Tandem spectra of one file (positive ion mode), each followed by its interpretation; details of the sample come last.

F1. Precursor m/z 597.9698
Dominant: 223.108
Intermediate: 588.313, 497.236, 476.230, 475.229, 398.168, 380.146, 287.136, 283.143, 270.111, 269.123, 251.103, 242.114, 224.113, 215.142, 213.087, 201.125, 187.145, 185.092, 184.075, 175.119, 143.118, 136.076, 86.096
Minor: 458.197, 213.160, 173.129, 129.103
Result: By mass alone: 136.076 C8H10NO+, 86.096 C5H12N+. Often a marker: 136.076 (tyrosine immonium); isomers are possible. Eluted at 4.2 min.

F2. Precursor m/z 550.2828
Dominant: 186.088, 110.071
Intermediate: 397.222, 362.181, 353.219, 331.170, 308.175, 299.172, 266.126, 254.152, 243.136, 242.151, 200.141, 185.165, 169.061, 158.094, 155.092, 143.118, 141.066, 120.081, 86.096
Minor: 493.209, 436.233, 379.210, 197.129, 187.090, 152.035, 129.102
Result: By mass alone: 155.092 C6H11N4O+, 143.118 C7H15N2O+, 141.066 C6H9N2O2+, 129.102 C6H13N2O+, 120.081 C8H10N+, 110.071 C5H8N3+, 86.096 C5H12N+. Often a marker: 110.071 (histidine immonium); isomers are possible. Eluted at 4.2 min.

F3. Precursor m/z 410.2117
Dominant: 120.081 [C8H10N+]
Intermediate: 279.174 [C12H27N2O3S+], 251.122 [C13H19N2OS+], 219.151 [C10H23N2OS+], 206.101, 132.082, 121.085, 104.052 [C4H10NS+]
Minor: 313.157 [C15H25N2O3S+], 273.172, 252.124, 207.103, 203.118 [C12H15N2O+], 184.071 [C7H10N3O3+], 172.115, 166.085, 159.099, 158.097 [C11H12N+], 136.066, 132.100, 130.065 [C9H8N+], 112.051, 105.069, 105.055, 86.097 [C5H12N+]
Result: [M+H]+ of C20H31N3O4S; a weak lead is Met-Phe-Leu, CSCCC(N)C(=O)NC(Cc1ccccc1)C(=O)NC(CC(C)C)C(=O)O or something close to it. Eluted at 4.3 min.
Ranked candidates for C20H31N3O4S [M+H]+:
- Met-Phe-Leu, CSCCC(N)C(=O)NC(Cc1ccccc1)C(=O)NC(CC(C)C)C(=O)O, p=0.54
- Met-Phe-Ile, CCC(C)C(NC(=O)C(Cc1ccccc1)NC(=O)C(N)CCSC)C(=O)O, p=0.06
- none of these, p=0.40

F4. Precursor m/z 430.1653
Dominant: 159.084 [C8H15OS+]
Intermediate: 287.143 [C13H23N2O3S+], 233.062 [C13H13O2S+], 202.126 [C10H20NOS+], 179.050 [C8H9N3S+•], 162.023, 155.051 [C6H9N3S+•], 127.112 [C8H15O+], 123.080 [C8H11O+], 84.043
Minor: 359.161, 184.072 [C7H10N3O3+], 181.067, 157.106, 153.036 [C8H9OS+], 151.113, 144.012 [C5H6NO2S+], 135.082, 130.051 [C5H8NO3+], 129.066 [C5H9N2O2+], 124.085, 120.083 [C5H14NS+], 116.015 [C4H6NOS+], 110.070, 109.100 [C8H13+], 99.080 [C6H11O+], 86.097 [C5H12N+], 76.021 [C2H6NS+]
Result: Tentative composition C18H28N3O7S+. Eluted at 4.3 min.

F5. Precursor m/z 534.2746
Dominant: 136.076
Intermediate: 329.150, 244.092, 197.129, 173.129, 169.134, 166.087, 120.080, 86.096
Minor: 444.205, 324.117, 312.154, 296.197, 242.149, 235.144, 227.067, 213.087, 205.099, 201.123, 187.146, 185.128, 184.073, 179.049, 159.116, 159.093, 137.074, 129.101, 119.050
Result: By mass alone: 166.087 C9H12NO2+, 136.076 C8H10NO+, 120.080 C8H10N+, 86.096 C5H12N+. Often a marker: 136.076 (tyrosine immonium), 120.080 (phenylalanine immonium); isomers are possible. Eluted at 4.5 min.

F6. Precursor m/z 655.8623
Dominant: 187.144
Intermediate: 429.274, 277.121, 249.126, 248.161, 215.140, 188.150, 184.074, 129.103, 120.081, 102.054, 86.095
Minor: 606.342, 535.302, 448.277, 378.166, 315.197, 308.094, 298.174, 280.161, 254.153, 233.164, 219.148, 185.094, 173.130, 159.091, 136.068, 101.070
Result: By mass alone: 159.091 C10H11N2+, 129.103 C6H13N2O+, 120.081 C8H10N+. Often a marker: 120.081 (phenylalanine immonium); isomers are possible. Eluted at 4.5 min.

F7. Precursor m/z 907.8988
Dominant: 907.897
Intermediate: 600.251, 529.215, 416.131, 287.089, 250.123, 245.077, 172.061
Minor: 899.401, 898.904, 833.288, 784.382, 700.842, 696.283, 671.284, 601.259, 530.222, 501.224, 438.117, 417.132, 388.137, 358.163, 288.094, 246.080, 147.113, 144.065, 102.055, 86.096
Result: By mass alone: 147.113 C6H15N2O2+, 144.065 C6H10NO3+, 102.055 C4H8NO2+, 86.096 C5H12N+. Eluted at 4.5 min.

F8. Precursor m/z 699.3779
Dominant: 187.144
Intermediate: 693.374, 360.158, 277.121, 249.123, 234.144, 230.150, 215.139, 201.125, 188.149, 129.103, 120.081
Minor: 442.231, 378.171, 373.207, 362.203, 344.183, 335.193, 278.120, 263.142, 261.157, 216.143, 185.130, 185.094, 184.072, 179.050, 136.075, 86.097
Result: By mass alone: 129.103 C6H13N2O+, 120.081 C8H10N+, 86.097 C5H12N+. Often a marker: 120.081 (phenylalanine immonium); isomers are possible. Eluted at 4.5 min.

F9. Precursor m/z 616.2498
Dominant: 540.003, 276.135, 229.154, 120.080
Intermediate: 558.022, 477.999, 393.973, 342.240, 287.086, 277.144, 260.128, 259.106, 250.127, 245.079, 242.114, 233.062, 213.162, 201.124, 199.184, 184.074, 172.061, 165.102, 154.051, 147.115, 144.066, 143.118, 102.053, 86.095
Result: By mass alone: 165.102 C9H13N2O+, 144.066 C6H10NO3+, 143.118 C7H15N2O+, 120.080 C8H10N+. Often a marker: 120.080 (phenylalanine immonium); isomers are possible. Eluted at 4.5 min.

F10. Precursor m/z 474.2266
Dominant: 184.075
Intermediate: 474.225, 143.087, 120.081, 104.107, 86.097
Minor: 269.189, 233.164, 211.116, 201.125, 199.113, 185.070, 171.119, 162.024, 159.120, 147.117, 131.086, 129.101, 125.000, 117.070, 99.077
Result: By mass alone: 147.117 C11H15+, 131.086 C10H11+, 120.081 C8H10N+, 117.070 C9H9+, 104.107 C5H14NO+, 86.097 C5H12N+. Often a marker: 104.107 (choline); isomers are possible. Eluted at 4.7 min.

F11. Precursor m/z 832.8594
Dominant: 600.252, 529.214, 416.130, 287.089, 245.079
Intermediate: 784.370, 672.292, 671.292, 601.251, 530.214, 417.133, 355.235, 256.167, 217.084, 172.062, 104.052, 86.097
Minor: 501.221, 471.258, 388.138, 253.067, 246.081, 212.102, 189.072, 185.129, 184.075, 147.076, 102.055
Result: By mass alone: 147.076 C5H11N2O3+, 102.055 C4H8NO2+, 86.097 C5H12N+. Eluted at 4.7 min.

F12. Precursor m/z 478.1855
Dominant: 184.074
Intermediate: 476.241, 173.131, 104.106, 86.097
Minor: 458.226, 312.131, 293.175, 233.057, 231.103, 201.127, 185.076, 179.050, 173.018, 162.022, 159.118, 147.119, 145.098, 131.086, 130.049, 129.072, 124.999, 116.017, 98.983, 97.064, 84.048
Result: By mass alone: 131.086 C10H11+, 104.106 C5H14NO+, 86.097 C5H12N+. Often a marker: 104.106 (choline); isomers are possible. Eluted at 4.8 min.

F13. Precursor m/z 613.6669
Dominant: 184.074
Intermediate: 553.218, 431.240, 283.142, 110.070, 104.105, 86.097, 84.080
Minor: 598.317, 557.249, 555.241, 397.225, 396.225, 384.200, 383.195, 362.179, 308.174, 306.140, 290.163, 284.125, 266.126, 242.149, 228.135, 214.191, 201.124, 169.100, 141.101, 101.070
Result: By mass alone: 169.100 C13H13+, 101.070 C4H9N2O+, 86.097 C5H12N+, 84.080 C5H10N+. Eluted at 5.0 min.

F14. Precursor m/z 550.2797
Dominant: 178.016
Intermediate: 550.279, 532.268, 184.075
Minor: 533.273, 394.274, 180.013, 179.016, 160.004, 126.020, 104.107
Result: Likely formula C27H45NO7S ([M+Na]+, ion C27H45NNaO7S+). Eluted at 5.1 min.

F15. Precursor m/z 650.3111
Dominant: 233.059, 179.049, 162.023
Intermediate: 650.307 [precursor], 648.295, 521.262, 343.227 [C22H31O3+], 308.092, 291.065, 184.073 [C9H12O4+•], 137.097 [C9H13O+], 129.071, 109.102 [C8H13+]
Minor: 577.287, 519.251, 344.228, 327.235 [C19H35O2S+], 325.214, 245.063 [C14H13O2S+], 191.109 [C9H19O2S+], 189.127 [C13H17O+], 171.117 [C13H15+], 169.102 [C13H13+], 147.117 [C11H15+], 147.082, 145.103, 144.011 [C5H6NO2S+], 76.021 [C2H6NS+]
Result: Tentative composition C32H48N3O9S+. Eluted at 5.3 min.
Ranked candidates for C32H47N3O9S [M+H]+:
- CCC=CCC=CCC(O)C(C=CC=CC=CCC=CCCC(=O)O)SCC(NC(=O)CCC(N)C(=O)O)C(=O)NCC(=O)O, p=0.23
- CCC=CCC(O)C(C=CC=CC=CCC=CCC=CCCC(=O)O)SCC(NC(=O)CCC(N)C(=O)O)C(=O)NCC(=O)O, p=0.07
- CCCCCC=Cc1ccc(CC=CC(SCC(NC(=O)CCC(N)C(=O)O)C(=O)NCC(=O)O)C(O)CCCC(=O)O)cc1, p=0.05
- none of these, p=0.65

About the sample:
Organism: Kyphosus vaigiensis
Acquired on: maXis
Preparation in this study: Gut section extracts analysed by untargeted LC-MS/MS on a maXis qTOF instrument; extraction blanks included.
Material: pyloric caeca
Setting: farmed
Treatment: Sargassum diet
Title: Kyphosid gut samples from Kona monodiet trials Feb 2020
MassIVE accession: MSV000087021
